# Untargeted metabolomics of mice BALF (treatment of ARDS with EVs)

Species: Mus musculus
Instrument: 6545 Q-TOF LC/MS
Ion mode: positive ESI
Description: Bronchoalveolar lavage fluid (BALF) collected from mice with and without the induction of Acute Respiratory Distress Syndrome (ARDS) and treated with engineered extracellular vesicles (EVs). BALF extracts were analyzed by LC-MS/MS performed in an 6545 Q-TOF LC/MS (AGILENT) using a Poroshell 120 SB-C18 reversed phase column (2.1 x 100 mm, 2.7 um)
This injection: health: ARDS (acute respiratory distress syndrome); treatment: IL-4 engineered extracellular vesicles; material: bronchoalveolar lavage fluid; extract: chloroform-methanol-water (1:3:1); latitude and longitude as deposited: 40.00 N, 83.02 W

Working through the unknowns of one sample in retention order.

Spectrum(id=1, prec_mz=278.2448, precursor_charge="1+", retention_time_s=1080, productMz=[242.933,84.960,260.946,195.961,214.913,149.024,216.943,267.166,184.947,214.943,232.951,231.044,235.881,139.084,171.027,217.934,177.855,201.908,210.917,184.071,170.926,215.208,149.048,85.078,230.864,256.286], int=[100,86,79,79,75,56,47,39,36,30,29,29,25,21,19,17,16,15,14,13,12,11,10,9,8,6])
Ion formula C16H33NNaO+; adduct and structure open. This ion alone may not settle the call. Some main peaks are unassigned, so the spectrum may be mixed.

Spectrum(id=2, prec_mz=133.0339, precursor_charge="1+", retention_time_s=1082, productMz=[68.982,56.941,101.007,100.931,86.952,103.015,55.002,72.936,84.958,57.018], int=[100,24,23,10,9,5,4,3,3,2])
Likely magnesium adduct ion: MgC3H9O4+. Confidence 0.74.

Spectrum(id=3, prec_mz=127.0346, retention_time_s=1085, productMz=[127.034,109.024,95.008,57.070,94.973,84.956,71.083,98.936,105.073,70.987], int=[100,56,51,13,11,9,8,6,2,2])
Neutral losses: H2O to 109.024, CH4O to 95.008. No confident formula. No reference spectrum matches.

Spectrum(id=4, prec_mz=369.3835, precursor_charge="1+", retention_time_s=1086, productMz=[369.382,130.159,214.252,57.068,71.084,300.898,326.831,299.266,187.147,97.101,243.200], int=[100,27,24,6,6,3,2,2,2,1,1], ion=["precursor","C8H20N+","C14H32N+ (loss of C9H17NO)","","C5H11+","","","","","C7H13+",""])
Tentatively 1-octyl-3-tetradecylurea, CCCCCCCCCCCCCCNC(=O)NCCCCCCCC or a related isomer (C23H48N2O, [M+H]+). Class: Organic carbonic acids and derivatives. Confidence 0.52.
Structure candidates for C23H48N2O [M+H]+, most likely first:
0.34 1-octyl-3-tetradecylurea, CCCCCCCCCCCCCCNC(=O)NCCCCCCCC
0.66 none of these

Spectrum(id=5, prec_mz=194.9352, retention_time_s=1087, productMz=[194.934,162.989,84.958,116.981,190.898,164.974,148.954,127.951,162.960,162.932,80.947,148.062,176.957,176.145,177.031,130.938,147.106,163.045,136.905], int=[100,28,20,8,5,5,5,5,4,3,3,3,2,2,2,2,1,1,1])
Likely inorganic or metal-containing ion. Confidence 0.65.

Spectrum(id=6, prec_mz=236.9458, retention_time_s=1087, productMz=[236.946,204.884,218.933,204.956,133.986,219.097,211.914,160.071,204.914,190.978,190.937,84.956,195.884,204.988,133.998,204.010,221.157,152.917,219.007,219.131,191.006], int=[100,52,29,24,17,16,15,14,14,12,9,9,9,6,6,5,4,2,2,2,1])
Likely inorganic or metal-containing ion. Confidence 0.65.

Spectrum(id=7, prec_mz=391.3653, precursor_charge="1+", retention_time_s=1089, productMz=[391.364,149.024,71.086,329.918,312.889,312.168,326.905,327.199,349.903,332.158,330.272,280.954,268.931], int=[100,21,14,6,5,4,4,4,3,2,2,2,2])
Tentative composition C23H48N2NaO+. This ion alone may not settle the call.

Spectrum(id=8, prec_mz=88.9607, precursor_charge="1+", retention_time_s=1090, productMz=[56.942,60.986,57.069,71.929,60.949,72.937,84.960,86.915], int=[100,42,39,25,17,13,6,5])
Likely inorganic or metal-containing ion. Confidence 0.80.

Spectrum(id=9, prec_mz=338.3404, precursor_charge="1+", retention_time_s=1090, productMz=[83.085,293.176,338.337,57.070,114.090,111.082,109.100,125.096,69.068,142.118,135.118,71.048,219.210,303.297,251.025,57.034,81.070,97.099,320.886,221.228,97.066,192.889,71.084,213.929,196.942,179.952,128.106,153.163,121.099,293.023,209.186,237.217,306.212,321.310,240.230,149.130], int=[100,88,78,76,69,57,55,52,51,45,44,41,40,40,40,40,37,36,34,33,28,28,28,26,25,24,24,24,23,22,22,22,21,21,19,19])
No confident formula. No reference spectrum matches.

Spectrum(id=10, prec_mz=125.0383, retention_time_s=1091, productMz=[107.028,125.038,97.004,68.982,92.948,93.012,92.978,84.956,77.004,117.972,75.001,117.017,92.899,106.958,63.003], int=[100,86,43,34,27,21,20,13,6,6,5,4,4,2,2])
Likely aluminium adduct ion: AlC2H10O4+. Confidence 0.79.

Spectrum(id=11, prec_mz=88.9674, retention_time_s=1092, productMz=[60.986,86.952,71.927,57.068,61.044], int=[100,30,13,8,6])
Likely inorganic or metal-containing ion. Confidence 0.80.

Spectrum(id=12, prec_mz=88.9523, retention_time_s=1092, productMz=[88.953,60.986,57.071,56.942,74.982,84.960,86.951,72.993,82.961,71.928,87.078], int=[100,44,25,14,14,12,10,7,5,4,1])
Likely inorganic or metal-containing ion. Confidence 0.80.

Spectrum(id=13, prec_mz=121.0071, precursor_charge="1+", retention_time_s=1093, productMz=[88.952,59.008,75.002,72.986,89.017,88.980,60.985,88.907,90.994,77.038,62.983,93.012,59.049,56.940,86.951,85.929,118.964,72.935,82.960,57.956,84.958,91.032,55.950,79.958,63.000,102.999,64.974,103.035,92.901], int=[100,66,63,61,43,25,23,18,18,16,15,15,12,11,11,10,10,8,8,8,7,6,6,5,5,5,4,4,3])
Likely inorganic or metal-containing ion. A better scan would help confirm this. Confidence 0.69.

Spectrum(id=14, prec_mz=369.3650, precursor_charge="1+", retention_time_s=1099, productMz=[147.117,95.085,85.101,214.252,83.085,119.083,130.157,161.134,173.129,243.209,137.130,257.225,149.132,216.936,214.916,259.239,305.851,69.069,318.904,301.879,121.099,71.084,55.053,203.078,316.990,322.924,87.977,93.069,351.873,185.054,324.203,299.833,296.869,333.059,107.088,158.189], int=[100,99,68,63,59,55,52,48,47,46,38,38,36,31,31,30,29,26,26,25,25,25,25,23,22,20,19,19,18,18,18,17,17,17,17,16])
No confident formula. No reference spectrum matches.

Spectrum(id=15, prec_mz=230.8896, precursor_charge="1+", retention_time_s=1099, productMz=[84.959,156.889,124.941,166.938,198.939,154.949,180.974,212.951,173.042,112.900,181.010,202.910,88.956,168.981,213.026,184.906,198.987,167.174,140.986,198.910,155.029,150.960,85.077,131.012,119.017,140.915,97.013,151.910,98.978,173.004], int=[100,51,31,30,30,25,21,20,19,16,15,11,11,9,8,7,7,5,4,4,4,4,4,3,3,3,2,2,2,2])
Likely inorganic or metal-containing ion. Confidence 0.65.
